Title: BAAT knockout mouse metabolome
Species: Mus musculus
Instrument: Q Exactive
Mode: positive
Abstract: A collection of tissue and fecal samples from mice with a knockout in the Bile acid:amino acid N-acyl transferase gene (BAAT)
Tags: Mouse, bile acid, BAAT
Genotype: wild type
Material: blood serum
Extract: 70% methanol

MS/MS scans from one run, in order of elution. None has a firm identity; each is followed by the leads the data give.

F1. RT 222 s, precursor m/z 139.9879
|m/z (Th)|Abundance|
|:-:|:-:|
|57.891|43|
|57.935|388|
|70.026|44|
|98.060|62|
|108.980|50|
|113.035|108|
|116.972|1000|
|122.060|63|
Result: Reads as inorganic or metal-containing ion. A better scan would help confirm this. (p = 0.78)

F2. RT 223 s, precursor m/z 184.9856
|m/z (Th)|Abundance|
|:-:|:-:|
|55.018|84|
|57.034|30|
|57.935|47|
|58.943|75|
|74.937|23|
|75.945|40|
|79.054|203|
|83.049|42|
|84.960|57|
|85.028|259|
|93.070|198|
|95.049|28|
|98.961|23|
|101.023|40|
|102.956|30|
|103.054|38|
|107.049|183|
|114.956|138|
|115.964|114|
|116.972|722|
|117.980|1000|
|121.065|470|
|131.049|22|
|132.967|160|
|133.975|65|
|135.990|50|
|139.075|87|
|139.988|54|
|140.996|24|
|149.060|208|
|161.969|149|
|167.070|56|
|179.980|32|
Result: Reads as inorganic or metal-containing ion. A better scan would help confirm this. (p = 0.78)

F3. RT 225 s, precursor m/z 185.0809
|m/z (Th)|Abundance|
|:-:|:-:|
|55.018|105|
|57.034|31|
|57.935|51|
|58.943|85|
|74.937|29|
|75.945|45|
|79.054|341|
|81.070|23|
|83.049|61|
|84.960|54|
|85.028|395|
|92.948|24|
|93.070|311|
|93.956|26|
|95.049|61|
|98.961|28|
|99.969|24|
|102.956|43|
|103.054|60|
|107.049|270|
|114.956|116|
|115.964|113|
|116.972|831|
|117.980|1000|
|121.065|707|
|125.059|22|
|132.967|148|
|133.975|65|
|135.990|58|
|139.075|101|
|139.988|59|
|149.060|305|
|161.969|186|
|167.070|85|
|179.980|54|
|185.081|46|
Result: Ion formula C9H13O4+; adduct and structure open. A better scan would help confirm this. (p = 0.96).
Annotated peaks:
  185.081: C9H13O4+ (precursor)
  167.070: C9H11O3+ (loss of H2O)
  149.060: C9H9O2+ (loss of 2 H2O)
  139.075: C8H11O2+ (loss of CH2O2)
  121.065: C8H9O+ (loss of CH2O2 + H2O)
  107.049: C7H7O+ (loss of C2H6O3)
  103.054: C8H7+ (loss of CH6O4)
  95.049: C6H7O+ (loss of C3H6O3)
  93.070: C7H9+ (loss of C2H4O4)
  85.028: C4H5O2+ (loss of C5H8O2)
  83.049: C5H7O+ (loss of C4H6O3)
  79.054: C6H7+ (loss of C3H6O4)
  55.018: C3H3O+ (loss of C6H10O3)

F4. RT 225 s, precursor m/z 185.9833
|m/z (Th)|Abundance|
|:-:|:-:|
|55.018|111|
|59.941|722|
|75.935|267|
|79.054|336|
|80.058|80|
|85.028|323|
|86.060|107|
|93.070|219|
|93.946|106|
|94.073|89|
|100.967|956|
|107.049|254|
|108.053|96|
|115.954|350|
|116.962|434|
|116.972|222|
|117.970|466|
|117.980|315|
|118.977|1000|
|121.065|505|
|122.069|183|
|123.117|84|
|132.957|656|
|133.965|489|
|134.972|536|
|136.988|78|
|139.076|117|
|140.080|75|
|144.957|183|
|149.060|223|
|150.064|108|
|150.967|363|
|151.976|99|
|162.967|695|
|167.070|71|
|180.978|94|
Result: Reads as inorganic or metal-containing ion. (p = 0.80)

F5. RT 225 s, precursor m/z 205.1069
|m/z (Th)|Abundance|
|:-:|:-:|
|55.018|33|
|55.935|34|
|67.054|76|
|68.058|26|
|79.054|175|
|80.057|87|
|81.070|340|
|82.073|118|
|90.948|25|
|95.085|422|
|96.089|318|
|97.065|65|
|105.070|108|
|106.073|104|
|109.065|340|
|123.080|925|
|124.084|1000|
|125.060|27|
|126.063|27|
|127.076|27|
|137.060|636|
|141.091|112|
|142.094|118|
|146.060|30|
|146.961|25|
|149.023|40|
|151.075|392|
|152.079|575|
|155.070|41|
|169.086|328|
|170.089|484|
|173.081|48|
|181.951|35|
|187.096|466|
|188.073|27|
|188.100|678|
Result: Ion C9H17O5+, likely [M+H]+ of C9H16O5; structure open. (p = 0.98).
Annotated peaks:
  187.096: C9H15O4+ (loss of H2O)
  173.081: C8H13O4+ (loss of CH4O)
  169.086: C9H13O3+ (loss of 2 H2O)
  155.070: C8H11O3+ (loss of CH6O2)
  151.075: C9H11O2+ (loss of 3 H2O)
  141.091: C8H13O2+ (loss of CH2O2 + H2O)
  137.060: C8H9O2+ (loss of CH8O3)
  123.080: C8H11O+ (loss of CH6O4)
  109.065: C7H9O+ (loss of C2H8O4)
  105.070: C8H9+ (loss of CH8O5)
  97.065: C6H9O+ (loss of C3H8O4)
  95.085: C7H11+ (loss of C2H6O5)
  81.070: C6H9+ (loss of C3H8O5)
  79.054: C6H7+ (loss of C3H10O5)
  67.054: C5H7+ (loss of C4H10O5)
Ranked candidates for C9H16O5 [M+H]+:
  4-hydroxynonanedioic acid, O=C(O)CCCCC(O)CCC(=O)O, p=0.14
  3-hydroxynonanedioic acid, O=C(O)CCCCCC(O)CC(=O)O (in silico), p=0.03
  other, p=0.83

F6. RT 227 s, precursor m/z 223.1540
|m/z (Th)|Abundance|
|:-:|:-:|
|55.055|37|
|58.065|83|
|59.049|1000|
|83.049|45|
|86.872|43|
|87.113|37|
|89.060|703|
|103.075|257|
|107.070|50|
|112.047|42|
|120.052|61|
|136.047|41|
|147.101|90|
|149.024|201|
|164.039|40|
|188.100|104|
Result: Likely Tetraglyme, COCCOCCOCCOCCOC or a close isomer (C10H22O5, [M+H]+). (p = 0.70).
Annotated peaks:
  147.101: C7H15O3+ (loss of C3H8O2)
  107.070: C4H11O3+ (loss of C6H12O2)
  103.075: C5H11O2+ (loss of C5H12O3)
  89.060: C4H9O2+ (loss of C6H14O3)
  83.049: C5H7O+ (loss of C5H16O4)
  59.049: C3H7O+ (loss of C7H16O4)
Ranked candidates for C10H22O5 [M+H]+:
  Tetraglyme, COCCOCCOCCOCCOC, p=0.38
  CC(O)COC(C)COCCOCCO (in silico), p=0.04
  other, p=0.58

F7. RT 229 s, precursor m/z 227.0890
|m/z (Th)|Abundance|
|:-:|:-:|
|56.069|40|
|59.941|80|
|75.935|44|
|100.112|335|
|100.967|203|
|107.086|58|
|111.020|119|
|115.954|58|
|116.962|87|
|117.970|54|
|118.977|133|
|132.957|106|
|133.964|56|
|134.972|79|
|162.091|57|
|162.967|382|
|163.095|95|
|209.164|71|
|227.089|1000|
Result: Ion formula C9H16NaO5+; adduct and structure open. Another ion of the same compound would help confirm this.

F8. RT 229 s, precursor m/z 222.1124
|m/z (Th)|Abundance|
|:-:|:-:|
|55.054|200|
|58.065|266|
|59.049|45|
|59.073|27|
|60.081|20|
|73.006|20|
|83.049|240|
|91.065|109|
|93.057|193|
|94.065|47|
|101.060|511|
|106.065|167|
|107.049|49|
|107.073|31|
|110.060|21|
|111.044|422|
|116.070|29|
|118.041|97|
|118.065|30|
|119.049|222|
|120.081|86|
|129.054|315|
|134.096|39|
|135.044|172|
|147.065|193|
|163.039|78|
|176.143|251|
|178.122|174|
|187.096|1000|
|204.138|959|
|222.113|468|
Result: Best ion formula, uncertain: C12H16NO3+. (p = 0.82).
Annotated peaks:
  222.113: C12H16NO3+ (precursor)
  178.122: C11H16NO+ (loss of CO2)
  163.039: C9H7O3+ (loss of C3H9N)
  135.044: C8H7O2+ (loss of C4H9NO)
  129.054: C6H9O3+ (loss of C6H7N)
  120.081: C8H10N+ (loss of C4H6O3)
  119.049: C8H7O+ (loss of C4H9NO2)
  111.044: C6H7O2+ (loss of C6H9NO)
  107.049: C7H7O+ (loss of C5H9NO2)
  106.065: C7H8N+ (loss of C5H8O3)
  101.060: C5H9O2+ (loss of C7H7NO)
  94.065: C6H8N+ (loss of C6H8O3)
  93.057: C6H7N+•
  83.049: C5H7O+ (loss of C7H9NO2)
  59.049: C3H7O+ (loss of C9H9NO2)
  58.065: C3H8N+ (loss of C9H8O3)
  55.054: C4H7+ (loss of C8H9NO3)

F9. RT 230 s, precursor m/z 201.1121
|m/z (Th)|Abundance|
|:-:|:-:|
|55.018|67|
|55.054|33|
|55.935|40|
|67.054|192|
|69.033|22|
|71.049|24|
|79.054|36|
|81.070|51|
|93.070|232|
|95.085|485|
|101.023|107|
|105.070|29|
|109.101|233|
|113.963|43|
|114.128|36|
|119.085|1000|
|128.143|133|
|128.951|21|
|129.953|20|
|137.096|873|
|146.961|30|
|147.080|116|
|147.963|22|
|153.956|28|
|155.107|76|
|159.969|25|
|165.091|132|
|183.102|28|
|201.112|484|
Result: Ion C10H17O4+, likely [M+H]+ of C10H16O4; structure open. (p = 0.83).
Annotated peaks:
  201.112: C10H17O4+ (precursor)
  165.091: C10H13O2+ (loss of 2 H2O)
  155.107: C9H15O2+ (loss of CH2O2)
  147.080: C10H11O+ (loss of 3 H2O)
  137.096: C9H13O+ (loss of CH2O2 + H2O)
  119.085: C9H11+ (loss of CH6O4)
  109.101: C8H13+ (loss of C2H4O4)
  101.023: C4H5O3+ (loss of C6H12O)
  95.085: C7H11+ (loss of C3H6O4)
  93.070: C7H9+ (loss of C3H8O4)
  81.070: C6H9+ (loss of C4H8O4)
  67.054: C5H7+ (loss of C5H10O4)
  55.018: C3H3O+ (loss of C7H14O3)

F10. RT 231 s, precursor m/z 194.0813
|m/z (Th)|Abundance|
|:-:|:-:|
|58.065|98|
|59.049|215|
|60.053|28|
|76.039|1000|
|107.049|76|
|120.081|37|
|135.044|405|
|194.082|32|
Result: [M+H]+ of C10H11NO3, probably Phenylacetylglycine, O=C(O)CNC(=O)Cc1ccccc1. (p = 0.86).
Annotated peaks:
  194.082: C10H12NO3+ (precursor)
  135.044: C8H7O2+ (loss of C2H5NO)
  107.049: C7H7O+ (loss of C3H5NO2)
  76.039: C2H6NO2+ (loss of C8H6O)
  59.049: C3H7O+ (loss of C7H5NO2)
  58.065: C3H8N+ (loss of C7H4O3)
Ranked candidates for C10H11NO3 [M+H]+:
  Phenylacetylglycine, O=C(O)CNC(=O)Cc1ccccc1, p=0.86
  other, p=0.14

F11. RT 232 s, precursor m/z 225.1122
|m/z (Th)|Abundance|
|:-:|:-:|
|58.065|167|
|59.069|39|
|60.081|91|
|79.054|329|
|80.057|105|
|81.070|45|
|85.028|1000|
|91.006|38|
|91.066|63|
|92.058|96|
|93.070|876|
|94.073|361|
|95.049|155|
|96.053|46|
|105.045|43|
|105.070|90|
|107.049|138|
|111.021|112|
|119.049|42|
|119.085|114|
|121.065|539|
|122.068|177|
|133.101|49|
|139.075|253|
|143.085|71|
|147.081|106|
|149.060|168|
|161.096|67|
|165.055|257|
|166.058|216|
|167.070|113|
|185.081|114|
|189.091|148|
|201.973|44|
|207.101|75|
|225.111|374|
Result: Ion C12H17O4+, likely [M+H]+ of C12H16O4; structure open. (p = 0.73).
Annotated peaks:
  225.111: C12H17O4+ (precursor)
  207.101: C12H15O3+ (loss of H2O)
  189.091: C12H13O2+ (loss of 2 H2O)
  185.081: C9H13O4+ (loss of C3H4)
  167.070: C9H11O3+ (loss of C3H6O)
  165.055: C9H9O3+ (loss of C3H8O)
  161.096: C11H13O+ (loss of CH2O2 + H2O)
  149.060: C9H9O2+ (loss of C3H8O2)
  147.081: C10H11O+ (loss of C2H6O3)
  143.085: C11H11+ (loss of CH6O4)
  139.075: C8H11O2+ (loss of C4H6O2)
  133.101: C10H13+ (loss of C2H4O4)
  121.065: C8H9O+ (loss of C4H8O3)
  119.085: C9H11+ (loss of C3H6O4)
  119.049: C8H7O+ (loss of C4H10O3)
  107.049: C7H7O+ (loss of C5H10O3)
  105.070: C8H9+ (loss of C4H8O4)
  95.049: C6H7O+ (loss of C6H10O3)
  93.070: C7H9+ (loss of C5H8O4)
  85.028: C4H5O2+ (loss of C8H12O2)
  81.070: C6H9+ (loss of C6H8O4)
  79.054: C6H7+ (loss of C6H10O4)

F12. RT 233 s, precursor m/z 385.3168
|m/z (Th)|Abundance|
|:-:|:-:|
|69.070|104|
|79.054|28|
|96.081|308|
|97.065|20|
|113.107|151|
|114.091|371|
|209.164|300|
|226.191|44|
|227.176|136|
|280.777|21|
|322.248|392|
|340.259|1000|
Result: Losses from the precursor: C2H7N to 340.259. Candidate ion formulas, none certain: C20H41N4O3+ (97% of fragment height). Top candidate: [M+H]+ of C20H40N4O3. If C20H41N4O3+: fragment formulas: 340.259 C18H34N3O3+, 322.248 C18H32N3O2+, 227.176 C12H23N2O2+, 226.191 C12H24N3O+, 209.164 C12H21N2O+, 114.091 C6H12NO+, 113.107 C6H13N2+, 96.081 C6H10N+, 69.070 C5H9+.

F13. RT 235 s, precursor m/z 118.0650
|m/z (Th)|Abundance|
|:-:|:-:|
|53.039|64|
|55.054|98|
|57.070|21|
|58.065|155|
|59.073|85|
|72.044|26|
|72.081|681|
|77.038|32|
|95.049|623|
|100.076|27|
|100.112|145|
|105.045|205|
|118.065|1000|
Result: Ion formula C8H8N+; adduct and structure open.

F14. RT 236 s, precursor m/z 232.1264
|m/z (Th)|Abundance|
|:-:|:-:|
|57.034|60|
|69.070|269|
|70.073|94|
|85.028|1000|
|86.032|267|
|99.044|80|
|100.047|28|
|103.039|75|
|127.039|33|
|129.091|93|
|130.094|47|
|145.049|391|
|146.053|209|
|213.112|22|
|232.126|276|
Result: Ion formula C11H19O5+; adduct and structure open. What was isolated is the M+1 isotope of that ion. (p = 0.96)

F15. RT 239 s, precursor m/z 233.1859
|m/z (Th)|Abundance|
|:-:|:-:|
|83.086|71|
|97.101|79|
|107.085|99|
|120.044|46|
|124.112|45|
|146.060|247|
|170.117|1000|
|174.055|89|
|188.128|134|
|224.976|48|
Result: Best ion formula, uncertain: C11H25N2O3+. (p = 0.89).
Annotated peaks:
  188.128: C9H18NO3+ (loss of C2H7N)
  170.117: C9H16NO2+ (loss of C2H9NO)
  124.112: C8H14N+ (loss of C3H11NO3)
  107.085: C8H11+ (loss of C3H14N2O3)
  97.101: C7H13+ (loss of C4H12N2O3)
  83.086: C6H11+ (loss of C5H14N2O3)
Ranked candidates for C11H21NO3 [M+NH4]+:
  ethyl 9-amino-9-oxononanoate, CCOC(=O)CCCCCCCC(N)=O, p=0.09
  CN(C)C(=O)CCCCCCCC(=O)O (in silico), p=0.03
  other, p=0.88
